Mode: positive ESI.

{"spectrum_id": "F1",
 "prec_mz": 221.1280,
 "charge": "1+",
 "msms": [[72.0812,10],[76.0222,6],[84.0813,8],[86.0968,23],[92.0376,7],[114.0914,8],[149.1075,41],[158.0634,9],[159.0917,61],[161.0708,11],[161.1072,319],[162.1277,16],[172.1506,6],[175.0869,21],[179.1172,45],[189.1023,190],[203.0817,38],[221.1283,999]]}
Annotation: C12H17N2O2+; most likely C12H16N2O2 as [M+H]+. No structure assigned. (p = 0.72). It comes off at 4.6 min.
Peak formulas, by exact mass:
- m/z 86.0968 C5H12N+ loss of C7H5NO2
- m/z 149.1075 C9H13N2+ loss of C3H4O2
- m/z 159.0917 C10H11N2+ loss of C2H6O2
- m/z 161.1072 C10H13N2+ loss of C2H4O2
- m/z 162.1277 C11H16N+ loss of CHNO2
- m/z 175.0869 C10H11N2O+ loss of C2H6O
- m/z 189.1023 C11H13N2O+ loss of CH4O
- m/z 221.1283 precursor

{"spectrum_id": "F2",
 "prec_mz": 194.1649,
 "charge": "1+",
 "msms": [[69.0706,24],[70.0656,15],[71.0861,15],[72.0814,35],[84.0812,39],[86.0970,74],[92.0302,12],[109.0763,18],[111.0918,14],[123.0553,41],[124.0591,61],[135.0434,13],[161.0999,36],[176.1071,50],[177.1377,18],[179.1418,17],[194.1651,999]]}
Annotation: C11H20N3+; most likely C11H19N3 as [M+H]+. No structure assigned. (p = 0.75). It comes off at 4.6 min.
Peak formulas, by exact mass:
- m/z 69.0706 C5H9+ loss of C6H11N3
- m/z 70.0656 C4H8N+ loss of C7H12N2
- m/z 71.0861 C5H11+ loss of C6H9N3
- m/z 72.0814 C4H10N+ loss of C7H10N2
- m/z 84.0812 C5H10N+ loss of C6H10N2
- m/z 86.0970 C5H12N+ loss of C6H8N2
- m/z 109.0763 C6H9N2+ loss of C5H11N
- m/z 111.0918 C6H11N2+ loss of C5H9N
- m/z 179.1418 C10H17N3+•
- m/z 194.1651 precursor

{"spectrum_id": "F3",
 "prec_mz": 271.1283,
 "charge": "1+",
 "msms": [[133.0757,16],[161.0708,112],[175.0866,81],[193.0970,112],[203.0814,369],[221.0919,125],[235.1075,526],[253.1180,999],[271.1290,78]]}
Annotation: C12H19N2O5+; most likely C12H18N2O5 as [M+H]+. No structure assigned. (p = 0.84). It comes off at 4.6 min.
Peak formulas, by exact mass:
- m/z 161.0708 C9H9N2O+ loss of C3H10O4
- m/z 175.0866 C10H11N2O+ loss of C2H8O4
- m/z 193.0970 C10H13N2O2+ loss of C2H6O3
- m/z 203.0814 C11H11N2O2+ loss of CH8O3
- m/z 221.0919 C11H13N2O3+ loss of CH6O2
- m/z 235.1075 C12H15N2O3+ loss of 2 H2O
- m/z 271.1290 precursor

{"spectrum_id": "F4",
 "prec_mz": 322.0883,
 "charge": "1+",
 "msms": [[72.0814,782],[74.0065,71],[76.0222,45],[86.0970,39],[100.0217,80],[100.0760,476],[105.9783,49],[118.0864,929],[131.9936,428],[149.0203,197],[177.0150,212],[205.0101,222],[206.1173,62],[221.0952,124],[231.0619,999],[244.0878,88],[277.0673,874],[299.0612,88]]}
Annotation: Best ion formula, uncertain: C11H20N3O4S2+. (p = 0.50). It comes off at 4.6 min.
Peak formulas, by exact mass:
- m/z 72.0814 C4H10N+
- m/z 74.0065 C2H4NS+
- m/z 76.0222 C2H6NS+
- m/z 100.0217 C4H6NS+
- m/z 100.0760 C5H10NO+
- m/z 105.9783 C2H4NS2+
- m/z 118.0864 C5H12NO2+
- m/z 131.9936 C4H6NS2+ loss of C7H14N2O4
- m/z 149.0203 C4H9N2S2+ loss of C7H11NO4
- m/z 177.0150 C5H9N2OS2+ loss of C6H11NO3
- m/z 205.0101 C6H9N2O2S2+ loss of C5H11NO2
- m/z 221.0952 C8H17N2O3S+ loss of C3H3NOS
- m/z 231.0619 C9H15N2OS2+ loss of C2H5NO3

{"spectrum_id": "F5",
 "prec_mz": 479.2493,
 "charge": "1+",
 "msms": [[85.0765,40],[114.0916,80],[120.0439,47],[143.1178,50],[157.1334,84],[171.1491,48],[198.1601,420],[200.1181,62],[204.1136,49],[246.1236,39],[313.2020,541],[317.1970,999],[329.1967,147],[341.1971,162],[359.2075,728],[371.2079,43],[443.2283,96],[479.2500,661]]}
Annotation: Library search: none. Tentative formulas, best first: C23H35N4O7+ (score 0.50, explains 83%). Top candidate: [M+H]+ of C23H34N4O7. Assuming C23H35N4O7+: fragments: 359.2075 C18H31O7+, 341.1971 C18H29O6+, 329.1967 C17H29O6+, 317.1970 C16H29O6+, 313.2020 C17H29O5+, 204.1136 C11H14N3O+, 200.1181 C12H14N3+, 198.1601 C10H20N3O+, 171.1491 C9H19N2O+, 157.1334 C8H17N2O+, 143.1178 C7H15N2O+, 120.0439 C7H6NO+, 114.0916 C6H12NO+, 85.0765 C4H9N2+. Mass differences fit C6H10O5 to 317.1970. It comes off at 4.6 min.

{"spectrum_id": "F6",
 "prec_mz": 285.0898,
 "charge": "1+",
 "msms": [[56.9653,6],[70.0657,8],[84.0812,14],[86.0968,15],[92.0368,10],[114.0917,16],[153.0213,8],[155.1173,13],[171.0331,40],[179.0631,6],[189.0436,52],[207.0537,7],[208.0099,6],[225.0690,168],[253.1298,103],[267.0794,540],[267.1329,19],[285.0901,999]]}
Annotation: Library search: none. Formula: undetermined. Mass differences fit H2O to 267.0794, C2H4O2 to 225.0690. It comes off at 4.6 min.

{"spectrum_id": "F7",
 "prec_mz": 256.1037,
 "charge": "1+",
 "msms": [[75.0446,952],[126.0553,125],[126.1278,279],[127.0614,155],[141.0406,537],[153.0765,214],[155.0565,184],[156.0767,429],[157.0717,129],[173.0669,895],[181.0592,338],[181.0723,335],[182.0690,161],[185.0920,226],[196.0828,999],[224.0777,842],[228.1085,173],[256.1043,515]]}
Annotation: C9H14N5O4+; most likely C9H13N5O4 as [M+H]+. No structure assigned. (p = 0.80). It comes off at 4.7 min.
Peak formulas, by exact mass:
- m/z 75.0446 C3H7O2+ loss of C6H7N5O2
- m/z 126.0553 C6H8NO2+ loss of C3H6N4O2
- m/z 127.0614 C4H7N4O+ loss of C5H7NO3
- m/z 141.0406 C4H5N4O2+ loss of C5H9NO2
- m/z 155.0565 C5H7N4O2+ loss of C4H7NO2
- m/z 156.0767 C6H10N3O2+ loss of C3H4N2O2
- m/z 157.0717 C5H9N4O2+ loss of C4H5NO2
- m/z 173.0669 C5H9N4O3+ loss of C4H5NO
- m/z 181.0592 C6H7N5O2+•
- m/z 181.0723 C7H9N4O2+ loss of C2H5NO2
- m/z 182.0690 C8H10N2O3+•
- m/z 185.0920 C8H13N2O3+ loss of CHN3O
- m/z 196.0828 C7H10N5O2+ loss of C2H4O2
- m/z 224.0777 C8H10N5O3+ loss of CH4O
- m/z 256.1043 precursor

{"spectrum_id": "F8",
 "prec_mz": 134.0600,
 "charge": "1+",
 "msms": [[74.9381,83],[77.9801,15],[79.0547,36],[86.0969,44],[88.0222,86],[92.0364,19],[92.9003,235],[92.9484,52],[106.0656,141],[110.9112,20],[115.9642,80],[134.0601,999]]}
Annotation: The ion is C8H8NO+. It comes off at 4.7 min.

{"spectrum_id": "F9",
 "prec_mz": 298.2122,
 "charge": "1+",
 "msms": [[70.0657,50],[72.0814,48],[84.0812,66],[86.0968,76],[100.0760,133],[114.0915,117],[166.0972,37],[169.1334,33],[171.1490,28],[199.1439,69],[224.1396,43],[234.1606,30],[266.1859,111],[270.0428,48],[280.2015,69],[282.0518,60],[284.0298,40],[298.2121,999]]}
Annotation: C15H28N3O3+; most likely C15H27N3O3 as [M+H]+. No structure assigned. (p = 0.72). It comes off at 4.7 min.
Peak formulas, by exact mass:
- m/z 70.0657 C4H8N+
- m/z 72.0814 C4H10N+
- m/z 84.0812 C5H10N+
- m/z 86.0968 C5H12N+
- m/z 100.0760 C5H10NO+ loss of C10H18N2O2
- m/z 114.0915 C6H12NO+ loss of C9H16N2O2
- m/z 166.0972 C8H12N3O+ loss of C7H16O2
- m/z 169.1334 C9H17N2O+ loss of C6H11NO2
- m/z 171.1490 C9H19N2O+ loss of C6H9NO2
- m/z 199.1439 C10H19N2O2+ loss of C5H9NO
- m/z 224.1396 C11H18N3O2+ loss of C4H10O
- m/z 234.1606 C13H20N3O+ loss of C2H8O2
- m/z 298.2121 precursor

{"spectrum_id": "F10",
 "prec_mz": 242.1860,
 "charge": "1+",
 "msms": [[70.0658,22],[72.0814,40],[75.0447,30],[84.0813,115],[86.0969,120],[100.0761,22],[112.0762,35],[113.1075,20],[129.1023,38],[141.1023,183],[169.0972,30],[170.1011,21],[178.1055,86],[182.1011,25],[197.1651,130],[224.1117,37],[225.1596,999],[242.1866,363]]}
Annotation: C12H24N3O2+; most likely C12H23N3O2 as [M+H]+. No structure assigned. (p = 0.72). It comes off at 4.7 min.
Possible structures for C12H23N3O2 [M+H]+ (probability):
- 3-(4-aminobutyl)-6-(2-methylpropyl)piperazine-2,5-dione, CC(C)CC1NC(=O)C(CCCCN)NC1=O: 0.26
- 3-(4-aminobutyl)-6-[(2S)-butan-2-yl]piperazine-2,5-dione, CCC(C)C1NC(=O)C(CCCCN)NC1=O (in silico): 0.10
- other: 0.64
Peak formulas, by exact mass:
- m/z 84.0813 C5H10N+ loss of C7H14N2O2
- m/z 86.0969 C5H12N+ loss of C7H12N2O2
- m/z 141.1023 C7H13N2O+ loss of C5H11NO
- m/z 197.1651 C11H21N2O+ loss of CH3NO
- m/z 225.1596 C12H21N2O2+ loss of NH3
- m/z 242.1866 precursor

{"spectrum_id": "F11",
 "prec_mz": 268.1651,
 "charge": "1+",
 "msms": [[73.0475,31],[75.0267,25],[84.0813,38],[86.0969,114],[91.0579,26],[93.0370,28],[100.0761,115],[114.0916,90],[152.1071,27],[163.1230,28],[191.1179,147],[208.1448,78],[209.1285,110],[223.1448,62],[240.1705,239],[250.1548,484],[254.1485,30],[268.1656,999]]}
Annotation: C13H22N3O3+; most likely C13H21N3O3 as [M+H]+. No structure assigned. (p = 0.73). It comes off at 4.7 min.
Peak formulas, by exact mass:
- m/z 84.0813 C5H10N+ loss of C8H12N2O3
- m/z 86.0969 C5H12N+ loss of C8H10N2O3
- m/z 100.0761 C5H10NO+ loss of C8H12N2O2
- m/z 114.0916 C6H12NO+ loss of C7H10N2O2
- m/z 152.1071 C9H14NO+ loss of C4H8N2O2
- m/z 163.1230 C10H15N2+ loss of C3H7NO3
- m/z 191.1179 C11H15N2O+ loss of C2H7NO2
- m/z 208.1448 C11H18N3O+ loss of C2H4O2
- m/z 209.1285 C11H17N2O2+ loss of C2H5NO
- m/z 223.1448 C12H19N2O2+ loss of CH3NO
- m/z 240.1705 C12H22N3O2+ loss of CO
- m/z 250.1548 C13H20N3O2+ loss of H2O
- m/z 268.1656 precursor

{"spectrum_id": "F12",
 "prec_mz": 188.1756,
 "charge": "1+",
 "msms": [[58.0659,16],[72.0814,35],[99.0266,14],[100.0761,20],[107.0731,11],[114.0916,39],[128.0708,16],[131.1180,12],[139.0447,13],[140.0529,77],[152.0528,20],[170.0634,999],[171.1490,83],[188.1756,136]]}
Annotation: Best ion formula, uncertain: C9H22N3O+. Much of the strong signal is not assigned to this ion. It comes off at 4.7 min.

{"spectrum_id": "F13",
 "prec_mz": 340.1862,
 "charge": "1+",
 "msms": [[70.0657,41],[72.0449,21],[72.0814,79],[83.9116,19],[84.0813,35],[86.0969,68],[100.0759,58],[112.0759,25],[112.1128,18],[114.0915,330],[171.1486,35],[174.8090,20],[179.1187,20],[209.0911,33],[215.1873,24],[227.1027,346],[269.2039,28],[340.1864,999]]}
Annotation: Best ion formula, uncertain: C16H26N3O5+. (p = 0.84). It comes off at 4.7 min.
Peak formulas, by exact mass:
- m/z 70.0657 C4H8N+
- m/z 72.0449 C3H6NO+
- m/z 72.0814 C4H10N+
- m/z 84.0813 C5H10N+
- m/z 86.0969 C5H12N+
- m/z 100.0759 C5H10NO+
- m/z 112.0759 C6H10NO+
- m/z 112.1128 C7H14N+
- m/z 114.0915 C6H12NO+
- m/z 179.1187 C10H15N2O+ loss of C6H11NO4
- m/z 227.1027 C10H15N2O4+ loss of C6H11NO
- m/z 340.1864 precursor

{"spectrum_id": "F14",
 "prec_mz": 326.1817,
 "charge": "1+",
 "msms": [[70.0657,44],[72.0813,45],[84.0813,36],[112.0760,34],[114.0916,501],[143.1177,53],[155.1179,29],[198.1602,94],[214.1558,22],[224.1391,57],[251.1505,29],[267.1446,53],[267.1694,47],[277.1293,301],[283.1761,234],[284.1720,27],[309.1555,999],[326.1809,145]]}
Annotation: C14H24N5O4+; most likely C14H23N5O4 as [M+H]+. No structure assigned. It comes off at 4.7 min.

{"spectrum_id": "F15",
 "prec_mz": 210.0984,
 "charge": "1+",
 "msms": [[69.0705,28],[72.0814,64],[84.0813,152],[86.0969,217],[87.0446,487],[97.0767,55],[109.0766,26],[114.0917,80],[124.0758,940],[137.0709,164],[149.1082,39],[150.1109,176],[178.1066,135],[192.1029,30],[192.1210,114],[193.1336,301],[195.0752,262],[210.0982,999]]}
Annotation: Best ion formula, uncertain: C8H12N5O2+. This spectrum alone may not be enough to confirm it. (p = 0.68). It comes off at 4.8 min.
Peak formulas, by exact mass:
- m/z 72.0814 C4H10N+ loss of C4H2N4O2
- m/z 84.0813 C5H10N+ loss of C3H2N4O2
- m/z 86.0969 C5H12N+ loss of C3N4O2
- m/z 87.0446 C4H7O2+ loss of C4H5N5
- m/z 97.0767 C5H9N2+ loss of C3H3N3O2
- m/z 114.0917 C6H12NO+ loss of C2N4O
- m/z 137.0709 C7H9N2O+ loss of CH3N3O
- m/z 195.0752 C7H9N5O2+•
- m/z 210.0982 precursor

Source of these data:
Organism or sample type: Caenorhabditis elegans
Instrument: Q Exactive HF
Study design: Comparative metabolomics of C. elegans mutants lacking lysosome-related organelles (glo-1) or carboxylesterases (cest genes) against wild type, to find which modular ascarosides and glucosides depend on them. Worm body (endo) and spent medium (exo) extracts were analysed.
Method: MS2 acquisition: top5
Material: spent medium (exo-metabolome)
Genotype: wild type (N2)
Study: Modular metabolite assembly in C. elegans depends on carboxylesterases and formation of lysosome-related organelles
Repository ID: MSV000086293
